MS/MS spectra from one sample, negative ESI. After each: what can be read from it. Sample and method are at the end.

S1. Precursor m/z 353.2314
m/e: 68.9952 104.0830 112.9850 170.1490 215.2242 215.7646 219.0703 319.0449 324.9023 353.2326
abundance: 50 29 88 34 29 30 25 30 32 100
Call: Ion formula C20H33O5-; adduct and structure open. A better scan would help confirm this. Much of the strong signal is not assigned to this ion. RT = 96 s Collision energy 35.

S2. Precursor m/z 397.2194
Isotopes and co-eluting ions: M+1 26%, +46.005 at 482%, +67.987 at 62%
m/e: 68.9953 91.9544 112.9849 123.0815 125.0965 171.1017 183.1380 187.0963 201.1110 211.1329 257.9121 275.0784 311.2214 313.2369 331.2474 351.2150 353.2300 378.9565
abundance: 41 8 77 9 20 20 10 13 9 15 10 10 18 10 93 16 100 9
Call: Losses from the precursor: CO2 to 353.2300, CH2O2 to 351.2150. RT = 99 s Collision energy 35.

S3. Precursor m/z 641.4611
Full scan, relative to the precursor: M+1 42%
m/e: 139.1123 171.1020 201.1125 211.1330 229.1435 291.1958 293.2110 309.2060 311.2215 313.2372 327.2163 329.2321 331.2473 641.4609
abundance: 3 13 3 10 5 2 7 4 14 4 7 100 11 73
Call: Best ion formula, uncertain: C36H65O9-. RT = 100 s Collision energy 35.
Fragment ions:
- 641.4609: precursor
- 331.2473: C18H35O5-
- 329.2321: C18H33O5-
- 327.2163: C18H31O5-
- 313.2372: C18H33O4-
- 311.2215: C18H31O4-
- 293.2110: C18H29O3-
- 229.1435: C12H21O4-
- 211.1330: C12H19O3-
- 171.1020: C9H15O3-

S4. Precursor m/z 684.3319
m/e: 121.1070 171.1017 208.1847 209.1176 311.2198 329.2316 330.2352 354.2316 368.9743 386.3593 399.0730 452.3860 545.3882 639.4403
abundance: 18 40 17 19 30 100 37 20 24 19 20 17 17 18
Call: Formula candidates: C30H55NO14P- (score 0.18, explains 88%). RT = 101 s Collision energy 35.

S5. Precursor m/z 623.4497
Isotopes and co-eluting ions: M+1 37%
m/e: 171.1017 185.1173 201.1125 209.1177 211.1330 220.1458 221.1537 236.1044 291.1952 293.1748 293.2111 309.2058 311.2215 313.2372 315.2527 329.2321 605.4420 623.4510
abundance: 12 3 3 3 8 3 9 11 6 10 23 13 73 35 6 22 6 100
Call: Best ion formula, uncertain: C36H63O8-. RT = 102 s Collision energy 35.
Fragment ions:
- 623.4510: precursor
- 605.4420: C36H61O7- (H2O lost)
- 329.2321: C18H33O5-
- 315.2527: C18H35O4-
- 313.2372: C18H33O4-
- 311.2215: C18H31O4-
- 309.2058: C18H29O4-
- 293.2111: C18H29O3-
- 293.1748: C17H25O4-
- 291.1952: C18H27O3-
- 221.1537: C14H21O2-
- 211.1330: C12H19O3-
- 201.1125: C10H17O4-
- 171.1017: C9H15O3-

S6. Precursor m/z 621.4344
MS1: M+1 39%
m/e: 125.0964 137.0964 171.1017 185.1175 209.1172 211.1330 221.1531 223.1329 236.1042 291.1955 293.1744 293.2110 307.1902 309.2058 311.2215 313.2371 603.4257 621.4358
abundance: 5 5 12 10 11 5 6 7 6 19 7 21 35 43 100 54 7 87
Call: Best ion formula, uncertain: C36H61O8-. RT = 103 s Collision energy 35.
Fragment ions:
- 621.4358: precursor
- 603.4257: C36H59O7- (H2O lost)
- 313.2371: C18H33O4-
- 311.2215: C18H31O4-
- 309.2058: C18H29O4-
- 307.1902: C18H27O4-
- 293.2110: C18H29O3-
- 293.1744: C17H25O4-
- 291.1955: C18H27O3-
- 223.1329: C13H19O3-
- 221.1531: C14H21O2-
- 211.1330: C12H19O3-
- 209.1172: C12H17O3-
- 185.1175: C10H17O3-
- 171.1017: C9H15O3-
- 137.0964: C9H13O-
- 125.0964: C8H13O-

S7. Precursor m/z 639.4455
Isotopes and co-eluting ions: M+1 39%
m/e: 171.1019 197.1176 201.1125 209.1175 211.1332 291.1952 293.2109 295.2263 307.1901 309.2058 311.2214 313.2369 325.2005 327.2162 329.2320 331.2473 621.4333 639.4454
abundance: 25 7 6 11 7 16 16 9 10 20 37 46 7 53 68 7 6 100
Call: Best ion formula, uncertain: C36H63O9-. RT = 104 s Collision energy 35.
Fragment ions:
- 639.4454: precursor
- 621.4333: C36H61O8- (H2O lost)
- 331.2473: C18H35O5-
- 329.2320: C18H33O5-
- 327.2162: C18H31O5-
- 325.2005: C18H29O5-
- 313.2369: C18H33O4-
- 311.2214: C18H31O4-
- 309.2058: C18H29O4-
- 307.1901: C18H27O4-
- 295.2263: C18H31O3-
- 293.2109: C18H29O3-
- 291.1952: C18H27O3-
- 211.1332: C12H19O3-
- 209.1175: C12H17O3-
- 201.1125: C10H17O4-
- 197.1176: C11H17O3-
- 171.1019: C9H15O3-

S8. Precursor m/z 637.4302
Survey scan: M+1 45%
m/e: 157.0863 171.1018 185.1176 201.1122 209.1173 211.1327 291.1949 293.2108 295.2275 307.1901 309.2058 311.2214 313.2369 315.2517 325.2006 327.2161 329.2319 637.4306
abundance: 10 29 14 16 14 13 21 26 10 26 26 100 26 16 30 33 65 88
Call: Likely formula C36H62O9 ([M-H]-, ion C36H61O9-). RT = 104 s Collision energy 35.
Fragment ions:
- 637.4306: precursor
- 329.2319: C18H33O5-
- 327.2161: C18H31O5-
- 325.2006: C18H29O5-
- 315.2517: C18H35O4-
- 313.2369: C18H33O4-
- 311.2214: C18H31O4-
- 309.2058: C18H29O4-
- 307.1901: C18H27O4-
- 295.2275: C18H31O3-
- 293.2108: C18H29O3-
- 291.1949: C18H27O3-
- 211.1327: C12H19O3-
- 209.1173: C12H17O3-
- 201.1122: C10H17O4-
- 185.1176: C10H17O3-
- 171.1018: C9H15O3-
- 157.0863: C8H13O3-

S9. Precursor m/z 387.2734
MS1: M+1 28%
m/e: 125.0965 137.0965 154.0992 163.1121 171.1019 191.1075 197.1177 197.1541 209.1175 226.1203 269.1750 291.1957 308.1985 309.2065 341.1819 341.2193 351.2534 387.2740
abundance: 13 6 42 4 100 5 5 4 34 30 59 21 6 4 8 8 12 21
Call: Best ion formula, uncertain: C21H39O6-. RT = 104 s Collision energy 35.
Fragment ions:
- 387.2740: precursor
- 351.2534: C21H35O4- (2 H2O lost)
- 309.2065: C18H29O4- (C3H10O2 lost)
- 291.1957: C18H27O3- (C3H12O3 lost)
- 269.1750: C15H25O4- (C6H14O2 lost)
- 209.1175: C12H17O3- (C9H22O3 lost)
- 197.1541: C12H21O2- (C9H18O4 lost)
- 197.1177: C11H17O3- (C10H22O3 lost)
- 191.1075: C12H15O2- (C9H24O4 lost)
- 171.1019: C9H15O3-
- 163.1121: C11H15O-
- 137.0965: C9H13O-
- 125.0965: C8H13O-

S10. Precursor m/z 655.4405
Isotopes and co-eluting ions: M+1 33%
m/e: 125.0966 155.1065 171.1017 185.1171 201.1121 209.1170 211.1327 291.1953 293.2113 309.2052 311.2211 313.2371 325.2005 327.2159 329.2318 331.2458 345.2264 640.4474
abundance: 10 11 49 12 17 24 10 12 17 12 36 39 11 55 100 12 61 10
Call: Best ion formula, uncertain: C36H63O10-. This ion alone may not settle the call. RT = 104 s Collision energy 35.
Fragment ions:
- 345.2264: C18H33O6-
- 331.2458: C18H35O5-
- 329.2318: C18H33O5-
- 327.2159: C18H31O5-
- 325.2005: C18H29O5-
- 313.2371: C18H33O4-
- 311.2211: C18H31O4-
- 309.2052: C18H29O4-
- 293.2113: C18H29O3-
- 291.1953: C18H27O3-
- 211.1327: C12H19O3-
- 209.1170: C12H17O3-
- 201.1121: C10H17O4-
- 185.1171: C10H17O3-
- 171.1017: C9H15O3-
- 155.1065: C9H15O2-
- 125.0966: C8H13O-

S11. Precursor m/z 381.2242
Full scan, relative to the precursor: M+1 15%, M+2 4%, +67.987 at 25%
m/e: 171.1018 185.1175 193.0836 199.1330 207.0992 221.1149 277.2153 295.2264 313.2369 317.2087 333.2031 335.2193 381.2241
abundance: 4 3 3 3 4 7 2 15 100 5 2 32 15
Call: Losses from the precursor: CH2O2 to 335.2193. RT = 104 s Collision energy 35.

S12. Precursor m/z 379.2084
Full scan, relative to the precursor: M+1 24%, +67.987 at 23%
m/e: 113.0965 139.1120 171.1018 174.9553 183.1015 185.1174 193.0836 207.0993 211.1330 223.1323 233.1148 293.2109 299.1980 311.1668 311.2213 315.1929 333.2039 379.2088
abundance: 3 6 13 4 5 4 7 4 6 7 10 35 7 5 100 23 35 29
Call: Losses from the precursor: CH2O2 to 333.2039, CH2O2 + H2O to 315.1929. RT = 105 s Collision energy 35.

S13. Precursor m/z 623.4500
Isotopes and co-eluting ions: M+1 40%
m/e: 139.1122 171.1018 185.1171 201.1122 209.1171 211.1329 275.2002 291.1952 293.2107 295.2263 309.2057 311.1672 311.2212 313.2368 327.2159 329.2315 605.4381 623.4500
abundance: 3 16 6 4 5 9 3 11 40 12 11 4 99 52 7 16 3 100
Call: Best ion formula, uncertain: C36H63O8-. RT = 105 s Collision energy 35.
Fragment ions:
- 623.4500: precursor
- 329.2315: C18H33O5-
- 327.2159: C18H31O5-
- 313.2368: C18H33O4-
- 311.2212: C18H31O4-
- 311.1672: C13H27O8-
- 309.2057: C18H29O4-
- 295.2263: C18H31O3-
- 293.2107: C18H29O3-
- 291.1952: C18H27O3-
- 211.1329: C12H19O3-
- 209.1171: C12H17O3-
- 185.1171: C10H17O3-
- 171.1018: C9H15O3-

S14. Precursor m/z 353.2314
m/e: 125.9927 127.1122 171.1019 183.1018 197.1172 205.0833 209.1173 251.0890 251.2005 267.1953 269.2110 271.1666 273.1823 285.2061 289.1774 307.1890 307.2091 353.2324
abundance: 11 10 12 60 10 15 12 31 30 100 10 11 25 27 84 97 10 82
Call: Losses from the precursor: C2H6O to 307.1890. The spectrum may be mixed. RT = 106 s Collision energy 35.

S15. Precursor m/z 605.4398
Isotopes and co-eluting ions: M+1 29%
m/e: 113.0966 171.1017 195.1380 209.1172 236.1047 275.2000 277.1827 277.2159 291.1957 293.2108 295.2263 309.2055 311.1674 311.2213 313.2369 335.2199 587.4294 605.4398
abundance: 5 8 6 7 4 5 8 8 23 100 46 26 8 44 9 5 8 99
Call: Best ion formula, uncertain: C36H61O7-. RT = 106 s Collision energy 35.
Fragment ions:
- 605.4398: precursor
- 587.4294: C36H59O6- (H2O lost)
- 335.2199: C20H31O4-
- 313.2369: C18H33O4-
- 311.2213: C18H31O4-
- 309.2055: C18H29O4-
- 295.2263: C18H31O3-
- 293.2108: C18H29O3-
- 291.1957: C18H27O3-
- 277.2159: C18H29O2-
- 275.2000: C18H27O2-
- 209.1172: C12H17O3-
- 195.1380: C12H19O2-
- 171.1017: C9H15O3-
- 113.0966: C7H13O-

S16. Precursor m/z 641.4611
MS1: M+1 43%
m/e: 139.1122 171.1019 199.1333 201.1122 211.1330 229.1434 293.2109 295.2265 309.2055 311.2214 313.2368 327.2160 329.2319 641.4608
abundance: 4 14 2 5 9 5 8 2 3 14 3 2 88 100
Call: Best ion formula, uncertain: C36H65O9-. RT = 106 s Collision energy 35.
Fragment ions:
- 641.4608: precursor
- 329.2319: C18H33O5-
- 311.2214: C18H31O4-
- 293.2109: C18H29O3-
- 229.1434: C12H21O4-
- 211.1330: C12H19O3-
- 201.1122: C10H17O4-
- 171.1019: C9H15O3-
- 139.1122: C9H15O-

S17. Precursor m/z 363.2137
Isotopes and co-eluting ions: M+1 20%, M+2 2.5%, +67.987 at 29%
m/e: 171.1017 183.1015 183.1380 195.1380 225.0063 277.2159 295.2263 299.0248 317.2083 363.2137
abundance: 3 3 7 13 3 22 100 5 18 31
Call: Formula candidates: C21H31O5- (score 0.40, explains 80%). Losses from the precursor: CH2O2 to 317.2083. RT = 106 s Collision energy 35.

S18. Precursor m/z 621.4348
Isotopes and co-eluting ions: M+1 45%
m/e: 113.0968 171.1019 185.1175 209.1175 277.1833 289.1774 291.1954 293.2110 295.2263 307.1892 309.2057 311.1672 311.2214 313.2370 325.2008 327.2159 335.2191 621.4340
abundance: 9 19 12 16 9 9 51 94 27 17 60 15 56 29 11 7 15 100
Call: Best ion formula, uncertain: C36H61O8-. RT = 107 s Collision energy 35.
Fragment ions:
- 621.4340: precursor
- 335.2191: C20H31O4-
- 327.2159: C18H31O5-
- 325.2008: C18H29O5-
- 313.2370: C18H33O4-
- 311.2214: C18H31O4-
- 311.1672: C13H27O8-
- 309.2057: C18H29O4-
- 307.1892: C18H27O4-
- 295.2263: C18H31O3-
- 293.2110: C18H29O3-
- 291.1954: C18H27O3-
- 289.1774: C18H25O3-
- 209.1175: C12H17O3-
- 185.1175: C10H17O3-
- 171.1019: C9H15O3-
- 113.0968: C7H13O-

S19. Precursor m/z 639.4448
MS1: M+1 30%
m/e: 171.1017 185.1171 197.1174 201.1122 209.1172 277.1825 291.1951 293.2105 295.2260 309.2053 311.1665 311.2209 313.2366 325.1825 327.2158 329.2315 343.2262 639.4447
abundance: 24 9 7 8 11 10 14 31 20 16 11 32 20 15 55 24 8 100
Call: Best ion formula, uncertain: C36H63O9-. RT = 107 s Collision energy 35.
Fragment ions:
- 639.4447: precursor
- 343.2262: C22H31O3-
- 329.2315: C18H33O5-
- 327.2158: C18H31O5-
- 313.2366: C18H33O4-
- 311.2209: C18H31O4-
- 311.1665: C20H23O3-
- 309.2053: C18H29O4-
- 295.2260: C18H31O3-
- 293.2105: C18H29O3-
- 291.1951: C18H27O3-
- 277.1825: C17H25O3-
- 209.1172: C12H17O3-
- 201.1122: C10H17O4-
- 197.1174: C11H17O3-
- 185.1171: C10H17O3-
- 171.1017: C9H15O3-

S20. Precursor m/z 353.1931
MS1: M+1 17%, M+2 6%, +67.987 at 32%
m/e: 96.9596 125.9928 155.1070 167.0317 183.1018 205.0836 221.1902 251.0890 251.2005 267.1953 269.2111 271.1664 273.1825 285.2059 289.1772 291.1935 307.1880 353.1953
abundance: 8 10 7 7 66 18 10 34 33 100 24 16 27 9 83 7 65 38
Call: Losses from the precursor: CH2O2 to 307.1880, CH2O2 + H2O to 289.1772. RT = 107 s Collision energy 35.

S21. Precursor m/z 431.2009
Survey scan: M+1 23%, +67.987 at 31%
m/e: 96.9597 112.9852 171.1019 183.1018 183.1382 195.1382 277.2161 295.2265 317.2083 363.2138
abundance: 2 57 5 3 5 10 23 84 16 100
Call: Reads as magnesium adduct ion (MgC15H36N2O8Cl-). RT = 108 s Collision energy 35.

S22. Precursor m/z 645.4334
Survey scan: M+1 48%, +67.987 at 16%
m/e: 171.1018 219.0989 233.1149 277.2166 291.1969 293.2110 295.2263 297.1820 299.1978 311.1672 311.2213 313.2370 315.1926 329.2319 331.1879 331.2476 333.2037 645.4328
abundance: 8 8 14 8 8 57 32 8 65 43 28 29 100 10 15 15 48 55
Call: Best ion formula, uncertain: C36H62NaO8-. This ion alone may not settle the call. RT = 108 s Collision energy 35.
Fragment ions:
- 645.4328: precursor
- 331.2476: C18H35O5-
- 311.1672: C13H27O8-
- 291.1969: C18H27O3-
- 277.2166: C18H29O2-
- 233.1149: C12H18NaO3-
- 219.0989: C11H16NaO3-
- 171.1018: C9H15O3-

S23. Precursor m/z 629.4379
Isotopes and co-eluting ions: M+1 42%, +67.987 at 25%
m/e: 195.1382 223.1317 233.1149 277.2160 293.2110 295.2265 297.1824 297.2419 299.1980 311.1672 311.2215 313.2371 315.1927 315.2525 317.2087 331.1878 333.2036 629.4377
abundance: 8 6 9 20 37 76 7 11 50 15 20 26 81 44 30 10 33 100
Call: Likely formula C36H64O7 ([M+Na-2H]-, ion C36H62NaO7-). This ion alone may not settle the call. RT = 108 s Collision energy 35.
Fragment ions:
- 629.4377: precursor
- 315.2525: C18H35O4-
- 233.1149: C12H18NaO3-
- 195.1382: C12H19O2-

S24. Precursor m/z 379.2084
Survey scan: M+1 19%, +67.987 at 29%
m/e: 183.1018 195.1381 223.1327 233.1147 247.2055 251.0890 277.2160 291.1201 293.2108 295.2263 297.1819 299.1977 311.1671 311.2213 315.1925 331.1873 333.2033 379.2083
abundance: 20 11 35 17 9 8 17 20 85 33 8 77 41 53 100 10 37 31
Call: Formula candidates: C21H31O6- (score 0.29, explains 90%). Losses from the precursor: CH2O2 to 333.2033, CH2O2 + H2O to 315.1925. RT = 108 s Collision energy 35.

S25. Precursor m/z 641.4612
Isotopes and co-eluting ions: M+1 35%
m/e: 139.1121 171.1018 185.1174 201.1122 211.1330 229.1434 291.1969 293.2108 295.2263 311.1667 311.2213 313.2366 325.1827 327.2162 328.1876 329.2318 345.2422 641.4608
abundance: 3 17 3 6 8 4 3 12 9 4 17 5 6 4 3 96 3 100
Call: Likely formula C34H62O7 ([M+CH3COO]-, ion C36H65O9-). This ion alone may not settle the call. RT = 109 s Collision energy 35.
Fragment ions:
- 641.4608: precursor
- 329.2318: C18H33O5-
- 327.2162: C18H31O5-
- 313.2366: C18H33O4-
- 311.2213: C18H31O4-
- 311.1667: C20H23O3-
- 295.2263: C18H31O3-
- 293.2108: C18H29O3-
- 229.1434: C12H21O4-
- 211.1330: C12H19O3-
- 201.1122: C10H17O4-
- 171.1018: C9H15O3-

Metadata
Organism or sample type: Homo sapiens
Mass spectrometer: Obitrap ID-X Tribrid
Run details: time: 872 days post-mortem; decomposition stage: Skeletonised; method: HILIC, negative ESI, metabolomics; material: tibial bone; clinical group: deceased body donor
Project: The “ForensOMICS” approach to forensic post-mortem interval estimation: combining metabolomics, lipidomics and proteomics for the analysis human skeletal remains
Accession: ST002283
